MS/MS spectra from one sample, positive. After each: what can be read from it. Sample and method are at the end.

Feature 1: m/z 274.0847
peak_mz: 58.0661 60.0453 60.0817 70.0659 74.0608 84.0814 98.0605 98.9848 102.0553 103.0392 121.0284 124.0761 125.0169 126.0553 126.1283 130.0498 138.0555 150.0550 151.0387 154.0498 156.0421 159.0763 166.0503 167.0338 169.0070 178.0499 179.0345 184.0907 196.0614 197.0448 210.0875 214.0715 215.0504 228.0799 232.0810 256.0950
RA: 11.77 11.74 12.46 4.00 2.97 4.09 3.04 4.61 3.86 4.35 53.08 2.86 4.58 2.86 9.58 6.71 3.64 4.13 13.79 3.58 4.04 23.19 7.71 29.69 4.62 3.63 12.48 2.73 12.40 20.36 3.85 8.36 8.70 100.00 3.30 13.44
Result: Ranked ion formulas (unconfirmed): C10H16N3O4S+ (score 0.83, explains 66%). If right, neutral C10H15N3O4S, [M+H]+. Assuming C10H16N3O4S+: peaks explained: 228.0799 C9H14N3O2S+, 196.0614 C9H10NO4+, 179.0345 C9H7O4+, 169.0070 C6H5N2O2S+, 167.0338 C8H7O4+, 166.0503 C8H8NO3+, 159.0763 C6H11N2O3+, 151.0387 C8H7O3+, 150.0550 C8H8NO2+, 130.0498 C5H8NO3+, 126.1283 C8H16N+, 125.0169 C5H5N2S+, 121.0284 C7H5O2+, 103.0392 C4H7O3+, 84.0814 C5H10N+, 70.0659 C4H8N+, 60.0817 C3H10N+, 60.0453 C2H6NO+, 58.0661 C3H8N+. Mass differences fit CH2O2 to 228.0799. The spectrum may be mixed. tR 1.8 min. CE 30.

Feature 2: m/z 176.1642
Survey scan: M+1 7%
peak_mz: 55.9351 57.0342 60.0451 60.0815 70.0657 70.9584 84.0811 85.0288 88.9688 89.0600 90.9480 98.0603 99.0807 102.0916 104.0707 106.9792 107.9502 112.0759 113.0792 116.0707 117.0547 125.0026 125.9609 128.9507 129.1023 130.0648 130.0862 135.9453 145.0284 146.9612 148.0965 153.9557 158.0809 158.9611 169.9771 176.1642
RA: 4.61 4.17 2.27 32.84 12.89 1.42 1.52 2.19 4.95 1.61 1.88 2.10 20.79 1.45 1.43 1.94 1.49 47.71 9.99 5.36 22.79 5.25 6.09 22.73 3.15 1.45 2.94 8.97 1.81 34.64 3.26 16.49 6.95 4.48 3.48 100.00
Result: Best ion formula, uncertain: C9H22NO2+. tR 1.8 min. CE 30.

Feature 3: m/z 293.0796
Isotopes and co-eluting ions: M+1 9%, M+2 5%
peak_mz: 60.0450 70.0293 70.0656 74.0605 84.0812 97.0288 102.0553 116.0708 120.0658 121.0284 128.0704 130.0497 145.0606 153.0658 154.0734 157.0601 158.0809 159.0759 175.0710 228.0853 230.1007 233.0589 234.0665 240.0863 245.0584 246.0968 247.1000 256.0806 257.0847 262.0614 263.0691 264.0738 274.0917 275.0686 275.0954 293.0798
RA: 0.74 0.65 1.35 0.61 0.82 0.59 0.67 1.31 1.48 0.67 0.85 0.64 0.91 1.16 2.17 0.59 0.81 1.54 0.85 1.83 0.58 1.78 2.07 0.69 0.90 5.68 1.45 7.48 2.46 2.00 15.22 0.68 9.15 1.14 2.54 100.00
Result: Mass differences fit CH2O to 263.0691, C2H4O2 to 233.0589. Fragments with one fitting formula: 145.0606 C5H9N2O3+, 120.0658 C4H10NO3+, 116.0708 C5H10NO2+, 84.0812 C5H10N+, 70.0656 C4H8N+. tR 1.8 min. CE 30.

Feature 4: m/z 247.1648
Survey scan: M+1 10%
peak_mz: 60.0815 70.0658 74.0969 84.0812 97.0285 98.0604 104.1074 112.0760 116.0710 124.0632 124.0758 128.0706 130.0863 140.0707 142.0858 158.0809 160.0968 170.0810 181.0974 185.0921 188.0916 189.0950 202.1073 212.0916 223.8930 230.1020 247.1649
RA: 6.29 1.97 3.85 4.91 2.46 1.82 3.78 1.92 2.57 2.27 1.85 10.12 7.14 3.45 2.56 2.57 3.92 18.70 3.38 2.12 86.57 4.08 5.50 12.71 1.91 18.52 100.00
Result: Best ion formula, uncertain: C11H23N2O4+. tR 1.8 min. CE 30.
Candidates, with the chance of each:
  CNC(CC(=O)O)CC(=O)OCC[N+](C)(C)C as [M]+ (in silico): 4%
  CC(C)NCCCC(=O)NCC(C)(O)C(=O)O as [M+H]+: 3%
  COC(CNC(=O)CCCNC(C)C)C(=O)O as [M+H]+: 3%
  something else: 90%
Assigned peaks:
  247.1649: C11H23N2O4+ (precursor)
  202.1073: C9H16NO4+
  188.0916: C8H14NO4+
  170.0810: C8H12NO3+
  160.0968: C7H14NO3+
  130.0863: C6H12NO2+
  128.0706: C6H10NO2+
  104.1074: C5H14NO+
  84.0812: C5H10N+
  74.0969: C4H12N+
  60.0815: C3H10N+

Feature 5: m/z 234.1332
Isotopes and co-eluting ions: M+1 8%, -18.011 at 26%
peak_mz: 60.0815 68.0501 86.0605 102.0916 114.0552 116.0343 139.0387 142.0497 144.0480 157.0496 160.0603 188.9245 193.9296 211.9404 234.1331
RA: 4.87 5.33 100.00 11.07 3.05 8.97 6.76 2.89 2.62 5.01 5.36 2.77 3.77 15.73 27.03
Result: Best ion formula, uncertain: C10H20NO5+. Likely class: Carboxylic acids and derivatives. tR 1.8 min. CE 30.
Candidates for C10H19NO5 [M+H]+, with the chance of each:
  Hopantenic acid, CC(C)(CO)C(O)C(=O)NCCCC(=O)O: 19%
  COCCOCCOC(=O)C1CC(O)CN1: 8%
  COC(OC)C1(O)CC(C(C)C)OC(=O)N1: 5%
  something else: 68%
Assigned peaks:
  234.1331: C10H20NO5+ (precursor)
  160.0603: C6H10NO4+
  157.0496: C7H9O4+
  139.0387: C7H7O3+
  116.0343: C4H6NO3+
  102.0916: C5H12NO+
  86.0605: C4H8NO+
  68.0501: C4H6N+
  60.0815: C3H10N+

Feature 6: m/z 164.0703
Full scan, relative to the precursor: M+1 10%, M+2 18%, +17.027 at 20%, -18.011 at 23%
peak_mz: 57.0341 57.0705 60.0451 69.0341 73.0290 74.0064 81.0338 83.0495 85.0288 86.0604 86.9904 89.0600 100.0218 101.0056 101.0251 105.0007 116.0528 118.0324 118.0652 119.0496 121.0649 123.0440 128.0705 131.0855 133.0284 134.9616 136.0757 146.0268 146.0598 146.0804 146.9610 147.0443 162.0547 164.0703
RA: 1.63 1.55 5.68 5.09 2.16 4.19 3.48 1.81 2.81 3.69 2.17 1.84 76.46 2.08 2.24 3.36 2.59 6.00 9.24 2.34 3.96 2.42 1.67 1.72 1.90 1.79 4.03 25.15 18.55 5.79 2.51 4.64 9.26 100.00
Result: Best ion formula, uncertain: C9H10NO2+. tR 1.8 min. CE 30.

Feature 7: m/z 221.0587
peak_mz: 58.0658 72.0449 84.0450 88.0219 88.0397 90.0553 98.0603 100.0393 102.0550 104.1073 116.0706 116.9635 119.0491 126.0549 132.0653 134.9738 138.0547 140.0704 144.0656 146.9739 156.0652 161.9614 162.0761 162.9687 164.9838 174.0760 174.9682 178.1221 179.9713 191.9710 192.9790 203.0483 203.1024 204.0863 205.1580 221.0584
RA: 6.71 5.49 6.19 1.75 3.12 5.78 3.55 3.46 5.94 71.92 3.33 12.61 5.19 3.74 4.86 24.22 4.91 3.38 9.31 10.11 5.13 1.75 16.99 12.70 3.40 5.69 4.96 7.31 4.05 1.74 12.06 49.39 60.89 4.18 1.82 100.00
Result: Mass differences fit H2O to 203.0483. Fragments with one fitting formula: 144.0656 C6H10NO3+, 132.0653 C5H10NO3+, 126.0549 C6H8NO2+, 102.0550 C4H8NO2+, 90.0553 C3H8NO2+, 84.0450 C4H6NO+, 72.0449 C3H6NO+, 58.0658 C3H8N+. The spectrum may be mixed. tR 1.8 min. CE 30.

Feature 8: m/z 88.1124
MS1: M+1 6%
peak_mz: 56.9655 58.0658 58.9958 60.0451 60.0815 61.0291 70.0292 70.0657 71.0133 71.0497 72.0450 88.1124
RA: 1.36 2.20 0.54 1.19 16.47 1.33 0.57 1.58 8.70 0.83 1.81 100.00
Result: Ion C5H14N+, likely [M+H]+ of C5H13N; structure open. Likely class: Organonitrogen compounds. tR 1.8 min. CE 30.
Candidates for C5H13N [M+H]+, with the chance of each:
  Isoamylamine, CC(C)CCN: 42%
  Pentylamine, CCCCCN: 6%
  N,N-dimethylpropan-1-amine, CCCN(C)C: 6%
  N-ethylpropan-1-amine, CCCNCC: 5%
  N-ethylpropan-2-amine, CCNC(C)C: 5%
  something else: 36%
Assigned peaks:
  88.1124: C5H14N+ (precursor)
  60.0815: C3H10N+
  58.0658: C3H8N+

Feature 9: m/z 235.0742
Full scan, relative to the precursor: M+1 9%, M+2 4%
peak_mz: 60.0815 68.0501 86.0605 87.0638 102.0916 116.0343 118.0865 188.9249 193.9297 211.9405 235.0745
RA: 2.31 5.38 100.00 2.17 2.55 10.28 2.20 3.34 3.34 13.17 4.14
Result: Best ion formula, uncertain: C8H15N2O4S+. Likely class: Carboxylic acids and derivatives. tR 1.8 min. CE 30.
Candidates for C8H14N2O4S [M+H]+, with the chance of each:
  Hydroxyprolyl-Cysteine, O=C(O)C(CS)NC(=O)C1CC(O)CN1: 16%
  N-cyclopropylsulfonyl-4-hydroxypyrrolidine-2-carboxamide, O=C(NS(=O)(=O)C1CC1)C1CC(O)CN1: 4%
  something else: 80%
Assigned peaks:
  235.0745: C8H15N2O4S+ (precursor)
  116.0343: C4H6NO3+
  86.0605: C4H8NO+
  68.0501: C4H6N+

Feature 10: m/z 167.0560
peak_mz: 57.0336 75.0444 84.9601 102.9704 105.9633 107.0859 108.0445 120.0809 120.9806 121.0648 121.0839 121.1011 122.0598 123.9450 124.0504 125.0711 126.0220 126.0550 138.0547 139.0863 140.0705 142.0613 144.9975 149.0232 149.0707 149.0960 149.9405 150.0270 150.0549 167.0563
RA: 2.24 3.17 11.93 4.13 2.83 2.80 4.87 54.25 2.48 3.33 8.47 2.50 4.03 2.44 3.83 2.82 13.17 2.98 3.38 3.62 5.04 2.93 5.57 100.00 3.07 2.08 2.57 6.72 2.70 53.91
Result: Ion C6H7N4O2+, likely [M+H]+ of C6H6N4O2; structure open. The spectrum may be mixed. tR 1.9 min. CE 30.
Candidates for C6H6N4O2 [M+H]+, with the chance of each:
  9-Methylxanthine, Cn1cnc2c(=O)[nH]c(=O)[nH]c21: 5%
  3-Methylxanthine, Cn1c(=O)[nH]c(=O)c2[nH]cnc21: 5%
  7-methylxanthine, Cn1cnc2nc(O)nc(O)c21: 4%
  something else: 86%

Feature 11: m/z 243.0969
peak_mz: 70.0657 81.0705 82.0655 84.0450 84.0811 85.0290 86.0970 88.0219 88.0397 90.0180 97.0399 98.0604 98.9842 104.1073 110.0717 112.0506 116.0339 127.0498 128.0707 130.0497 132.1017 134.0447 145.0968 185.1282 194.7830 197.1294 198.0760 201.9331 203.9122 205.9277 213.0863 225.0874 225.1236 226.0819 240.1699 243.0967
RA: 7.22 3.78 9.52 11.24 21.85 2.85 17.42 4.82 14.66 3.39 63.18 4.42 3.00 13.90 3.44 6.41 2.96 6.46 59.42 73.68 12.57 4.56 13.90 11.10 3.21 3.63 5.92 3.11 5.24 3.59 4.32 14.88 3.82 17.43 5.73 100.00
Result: Best ion formula, uncertain: C10H15N2O5+. The spectrum may be mixed. tR 1.9 min. CE 30.
Assigned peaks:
  243.0967: C10H15N2O5+ (precursor)
  225.0874: C10H13N2O4+
  198.0760: C9H12NO4+
  145.0968: C6H13N2O2+
  134.0447: C4H8NO4+
  130.0497: C5H8NO3+
  128.0707: C6H10NO2+
  127.0498: C5H7N2O2+
  116.0339: C4H6NO3+
  98.0604: C5H8NO+
  97.0399: C4H5N2O+
  90.0180: C2H4NO3+
  88.0397: C3H6NO2+
  86.0970: C5H12N+
  84.0811: C5H10N+
  84.0450: C4H6NO+
  82.0655: C5H8N+
  81.0705: C6H9+
  70.0657: C4H8N+

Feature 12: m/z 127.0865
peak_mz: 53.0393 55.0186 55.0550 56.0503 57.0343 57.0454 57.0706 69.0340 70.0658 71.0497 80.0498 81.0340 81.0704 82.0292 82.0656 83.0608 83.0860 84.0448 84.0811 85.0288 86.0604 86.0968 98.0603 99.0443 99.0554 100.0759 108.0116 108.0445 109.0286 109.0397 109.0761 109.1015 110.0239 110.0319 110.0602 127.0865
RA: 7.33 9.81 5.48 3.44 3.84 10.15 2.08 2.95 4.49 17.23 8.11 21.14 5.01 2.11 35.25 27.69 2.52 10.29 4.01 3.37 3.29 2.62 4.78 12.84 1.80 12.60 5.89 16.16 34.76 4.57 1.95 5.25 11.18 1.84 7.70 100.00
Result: Best ion formula, uncertain: C6H11N2O+. The spectrum may be mixed. tR 1.9 min. CE 30.
Assigned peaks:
  127.0865: C6H11N2O+ (precursor)
  110.0602: C6H8NO+
  109.0761: C6H9N2+
  100.0759: C5H10NO+
  99.0554: C4H7N2O+
  98.0603: C5H8NO+
  86.0604: C4H8NO+
  84.0811: C5H10N+
  84.0448: C4H6NO+
  83.0608: C4H7N2+
  82.0656: C5H8N+
  82.0292: C4H4NO+
  81.0340: C5H5O+
  80.0498: C5H6N+
  71.0497: C4H7O+
  70.0658: C4H8N+
  69.0340: C4H5O+
  57.0706: C4H9+
  57.0454: C2H5N2+
  57.0343: C3H5O+
  56.0503: C3H6N+
  55.0550: C4H7+
  55.0186: C3H3O+
  53.0393: C4H5+

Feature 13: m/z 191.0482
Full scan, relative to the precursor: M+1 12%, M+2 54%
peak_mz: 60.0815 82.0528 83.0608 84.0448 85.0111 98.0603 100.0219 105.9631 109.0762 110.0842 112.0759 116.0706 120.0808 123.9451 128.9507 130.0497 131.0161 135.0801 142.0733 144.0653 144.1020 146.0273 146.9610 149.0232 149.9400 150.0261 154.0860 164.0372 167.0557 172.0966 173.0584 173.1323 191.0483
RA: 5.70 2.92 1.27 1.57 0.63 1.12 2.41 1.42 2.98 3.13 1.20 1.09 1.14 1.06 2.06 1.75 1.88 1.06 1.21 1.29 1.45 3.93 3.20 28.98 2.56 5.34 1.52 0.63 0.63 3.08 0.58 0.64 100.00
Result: The ion is C6H11N2O3S+. A better scan would help confirm this. tR 1.9 min. CE 30.

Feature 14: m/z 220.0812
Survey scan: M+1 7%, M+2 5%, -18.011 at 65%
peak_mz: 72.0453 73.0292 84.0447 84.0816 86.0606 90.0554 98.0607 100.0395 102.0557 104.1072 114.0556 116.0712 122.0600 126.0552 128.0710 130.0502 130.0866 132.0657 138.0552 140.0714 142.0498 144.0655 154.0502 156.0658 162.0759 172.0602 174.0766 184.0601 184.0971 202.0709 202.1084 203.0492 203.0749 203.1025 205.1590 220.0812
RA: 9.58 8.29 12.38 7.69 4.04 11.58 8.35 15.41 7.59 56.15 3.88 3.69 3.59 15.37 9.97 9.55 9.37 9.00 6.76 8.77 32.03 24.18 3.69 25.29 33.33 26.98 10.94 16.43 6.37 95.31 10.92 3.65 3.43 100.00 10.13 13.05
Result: The ion is C8H14NO6+. tR 2.0 min. CE 30.
Assigned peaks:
  220.0812: C8H14NO6+ (precursor)
  202.0709: C8H12NO5+
  184.0601: C8H10NO4+
  174.0766: C7H12NO4+
  172.0602: C7H10NO4+
  162.0759: C6H12NO4+
  156.0658: C7H10NO3+
  144.0655: C6H10NO3+
  142.0498: C6H8NO3+
  140.0714: C7H10NO2+
  138.0552: C7H8NO2+
  132.0657: C5H10NO3+
  130.0866: C6H12NO2+
  130.0502: C5H8NO3+
  128.0710: C6H10NO2+
  126.0552: C6H8NO2+
  104.1072: C5H14NO+
  102.0557: C4H8NO2+
  100.0395: C4H6NO2+
  98.0607: C5H8NO+
  90.0554: C3H8NO2+
  86.0606: C4H8NO+
  84.0816: C5H10N+
  84.0447: C4H6NO+
  73.0292: C3H5O2+
  72.0453: C3H6NO+

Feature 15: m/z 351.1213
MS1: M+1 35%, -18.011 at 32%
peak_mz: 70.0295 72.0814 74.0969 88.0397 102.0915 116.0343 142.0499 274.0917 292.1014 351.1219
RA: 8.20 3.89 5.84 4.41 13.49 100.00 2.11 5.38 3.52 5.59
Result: Best ion formula, uncertain: C12H20N3O9+. The selected precursor is its M+1 isotope peak. tR 2.0 min. CE 30.

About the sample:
Organism or sample type: Mus musculus
Mass spectrometer: Thermo Q Exactive Orbitrap
Strain: C57BL/6
Time: day 21 after surgery
Material: kidney
Method: positive mode
Treatment: unilateral ischemia-reperfusion (UIR)
Sample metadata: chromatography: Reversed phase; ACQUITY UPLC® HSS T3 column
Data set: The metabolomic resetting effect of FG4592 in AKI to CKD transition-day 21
